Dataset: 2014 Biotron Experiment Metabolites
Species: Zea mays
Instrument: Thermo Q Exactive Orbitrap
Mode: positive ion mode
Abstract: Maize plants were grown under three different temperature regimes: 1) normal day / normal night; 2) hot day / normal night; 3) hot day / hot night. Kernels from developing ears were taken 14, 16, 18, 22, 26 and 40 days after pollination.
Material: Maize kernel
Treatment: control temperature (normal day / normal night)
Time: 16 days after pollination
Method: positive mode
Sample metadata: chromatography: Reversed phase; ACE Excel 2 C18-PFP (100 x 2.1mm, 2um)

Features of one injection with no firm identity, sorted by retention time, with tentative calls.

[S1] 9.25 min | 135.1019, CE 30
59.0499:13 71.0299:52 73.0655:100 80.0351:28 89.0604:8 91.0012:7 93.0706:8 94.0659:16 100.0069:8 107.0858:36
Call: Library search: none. Formula: undetermined. Fragments with one fitting formula: 89.0604 C4H9O2+, 73.0655 C4H9O+, 59.0499 C3H7O+.

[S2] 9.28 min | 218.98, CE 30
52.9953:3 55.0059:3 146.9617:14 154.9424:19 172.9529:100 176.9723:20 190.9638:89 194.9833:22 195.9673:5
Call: Reads as inorganic or metal-containing ion.

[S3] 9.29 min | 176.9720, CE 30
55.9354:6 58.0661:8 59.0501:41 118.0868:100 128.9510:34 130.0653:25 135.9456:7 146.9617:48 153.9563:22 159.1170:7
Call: Reads as inorganic or metal-containing ion. The spectrum may be mixed.

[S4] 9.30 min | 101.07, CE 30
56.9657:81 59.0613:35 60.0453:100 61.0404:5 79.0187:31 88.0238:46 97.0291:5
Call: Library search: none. Formula: undetermined. Fragments with one fitting formula: 60.0453 C2H6NO+, 59.0613 C2H7N2+.

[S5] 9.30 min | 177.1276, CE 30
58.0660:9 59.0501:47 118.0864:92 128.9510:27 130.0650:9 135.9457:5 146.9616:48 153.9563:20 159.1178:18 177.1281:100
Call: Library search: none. Formula: undetermined. Fragments with one fitting formula: 159.1178 C12H15+, 59.0501 C3H7O+. The spectrum may be mixed.

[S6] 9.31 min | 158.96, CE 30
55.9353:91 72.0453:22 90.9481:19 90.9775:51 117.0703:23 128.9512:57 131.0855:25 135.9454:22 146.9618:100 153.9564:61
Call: Reads as inorganic or metal-containing ion.

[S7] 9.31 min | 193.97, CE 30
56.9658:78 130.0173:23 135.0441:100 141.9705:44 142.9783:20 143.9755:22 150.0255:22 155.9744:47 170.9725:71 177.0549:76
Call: Reads as inorganic or metal-containing ion.

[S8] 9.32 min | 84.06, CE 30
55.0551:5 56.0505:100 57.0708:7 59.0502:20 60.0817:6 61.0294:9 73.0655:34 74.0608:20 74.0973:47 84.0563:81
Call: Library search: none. Formula: undetermined. The spectrum may be mixed.

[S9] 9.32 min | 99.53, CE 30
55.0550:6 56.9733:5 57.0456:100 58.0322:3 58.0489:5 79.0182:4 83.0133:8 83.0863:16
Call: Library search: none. Formula: undetermined. The spectrum may be mixed.

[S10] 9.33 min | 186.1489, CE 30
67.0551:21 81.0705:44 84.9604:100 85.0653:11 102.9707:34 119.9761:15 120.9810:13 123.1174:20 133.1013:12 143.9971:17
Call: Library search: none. Formula: undetermined. Fragments with one fitting formula: 123.1174 C9H15+, 85.0653 C5H9O+, 81.0705 C6H9+, 67.0551 C5H7+.

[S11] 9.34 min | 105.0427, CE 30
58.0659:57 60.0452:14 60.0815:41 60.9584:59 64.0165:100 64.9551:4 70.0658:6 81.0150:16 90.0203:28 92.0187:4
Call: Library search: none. Formula: undetermined. Fragments with one fitting formula: 60.0452 C2H6NO+.

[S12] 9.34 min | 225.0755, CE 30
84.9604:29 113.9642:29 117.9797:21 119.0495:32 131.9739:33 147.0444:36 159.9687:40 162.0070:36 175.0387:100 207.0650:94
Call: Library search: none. Formula: undetermined.

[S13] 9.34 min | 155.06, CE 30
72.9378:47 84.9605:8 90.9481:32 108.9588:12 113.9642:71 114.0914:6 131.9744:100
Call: Reads as multiply charged ion. Another ion of the same compound would help confirm this. The spectrum may be mixed.

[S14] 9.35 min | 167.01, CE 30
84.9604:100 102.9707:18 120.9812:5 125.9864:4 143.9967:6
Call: Reads as calcium adduct ion (CaC3H8N2O2Na+).

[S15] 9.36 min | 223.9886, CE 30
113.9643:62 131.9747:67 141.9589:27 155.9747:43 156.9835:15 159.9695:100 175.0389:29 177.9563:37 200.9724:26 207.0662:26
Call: Reads as inorganic or metal-containing ion.

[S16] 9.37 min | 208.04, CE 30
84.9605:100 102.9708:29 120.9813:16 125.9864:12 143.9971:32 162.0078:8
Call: Reads as calcium adduct ion (CaC7H10N3O2+).

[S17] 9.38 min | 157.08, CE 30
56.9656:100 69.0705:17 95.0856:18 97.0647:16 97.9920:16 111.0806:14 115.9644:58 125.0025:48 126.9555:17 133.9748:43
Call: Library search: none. Formula: undetermined. Fragments with one fitting formula: 95.0856 C7H11+, 69.0705 C5H9+.

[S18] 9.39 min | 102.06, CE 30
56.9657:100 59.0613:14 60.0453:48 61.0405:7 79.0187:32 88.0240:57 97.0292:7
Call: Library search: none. Formula: undetermined. The spectrum may be mixed.

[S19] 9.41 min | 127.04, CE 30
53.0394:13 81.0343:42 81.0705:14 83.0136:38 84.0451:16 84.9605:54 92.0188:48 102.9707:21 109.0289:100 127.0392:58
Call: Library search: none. Formula: undetermined. Fragments with one fitting formula: 83.0136 C4H3O2+, 81.0343 C5H5O+, 53.0394 C4H5+.

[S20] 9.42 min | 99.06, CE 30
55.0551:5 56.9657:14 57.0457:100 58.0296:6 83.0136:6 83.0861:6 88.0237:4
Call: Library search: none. Formula: undetermined.

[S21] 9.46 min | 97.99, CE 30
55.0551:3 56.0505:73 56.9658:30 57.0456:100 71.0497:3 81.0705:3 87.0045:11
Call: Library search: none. Formula: undetermined. The spectrum may be mixed.

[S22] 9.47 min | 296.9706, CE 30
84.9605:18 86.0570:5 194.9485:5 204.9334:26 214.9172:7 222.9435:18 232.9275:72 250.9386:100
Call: Reads as inorganic or metal-containing ion.

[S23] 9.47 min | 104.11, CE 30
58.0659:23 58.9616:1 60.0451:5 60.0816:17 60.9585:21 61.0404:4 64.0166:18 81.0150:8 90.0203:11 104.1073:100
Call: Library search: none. Formula: undetermined. The spectrum may be mixed.

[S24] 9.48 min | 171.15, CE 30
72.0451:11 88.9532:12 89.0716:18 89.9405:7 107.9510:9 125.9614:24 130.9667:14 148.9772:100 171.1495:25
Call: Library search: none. Formula: undetermined. Fragments with one fitting formula: 89.0716 C3H9N2O+, 72.0451 C3H6NO+.

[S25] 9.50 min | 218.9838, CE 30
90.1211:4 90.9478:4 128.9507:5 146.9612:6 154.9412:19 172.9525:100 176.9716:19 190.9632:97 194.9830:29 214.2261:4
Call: Reads as inorganic or metal-containing ion.

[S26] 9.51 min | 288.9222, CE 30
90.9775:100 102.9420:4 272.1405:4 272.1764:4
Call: Reads as inorganic or metal-containing ion.

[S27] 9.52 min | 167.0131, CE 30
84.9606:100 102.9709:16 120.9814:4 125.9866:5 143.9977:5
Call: Reads as calcium adduct ion (CaC5H7N2O2+).

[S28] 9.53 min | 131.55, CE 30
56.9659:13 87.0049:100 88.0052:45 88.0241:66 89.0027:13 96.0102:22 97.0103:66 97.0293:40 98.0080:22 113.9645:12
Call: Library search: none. Formula: undetermined. The spectrum may be mixed.

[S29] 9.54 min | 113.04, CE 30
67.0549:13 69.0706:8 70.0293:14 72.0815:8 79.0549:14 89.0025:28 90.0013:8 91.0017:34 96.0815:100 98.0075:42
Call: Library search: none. Formula: undetermined.

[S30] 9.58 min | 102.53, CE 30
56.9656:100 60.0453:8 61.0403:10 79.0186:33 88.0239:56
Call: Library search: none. Formula: undetermined. The spectrum may be mixed.

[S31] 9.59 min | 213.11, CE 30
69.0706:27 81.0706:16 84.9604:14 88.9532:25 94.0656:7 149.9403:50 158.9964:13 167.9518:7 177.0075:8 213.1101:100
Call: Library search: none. Formula: undetermined. Fragments with one fitting formula: 94.0656 C6H8N+, 69.0706 C5H9+. The spectrum may be mixed.

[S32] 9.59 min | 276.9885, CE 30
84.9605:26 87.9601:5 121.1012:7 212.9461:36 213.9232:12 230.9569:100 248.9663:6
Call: Reads as inorganic or metal-containing ion.

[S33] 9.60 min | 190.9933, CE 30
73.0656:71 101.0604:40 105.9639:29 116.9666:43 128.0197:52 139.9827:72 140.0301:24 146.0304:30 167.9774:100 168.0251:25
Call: Reads as inorganic or metal-containing ion. A better scan would help confirm this. The spectrum may be mixed.

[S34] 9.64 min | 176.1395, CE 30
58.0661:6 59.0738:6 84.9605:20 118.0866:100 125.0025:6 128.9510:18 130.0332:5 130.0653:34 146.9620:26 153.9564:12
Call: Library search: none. Formula: undetermined. Fragments with one fitting formula: 118.0866 C5H12NO2+, 58.0661 C3H8N+.
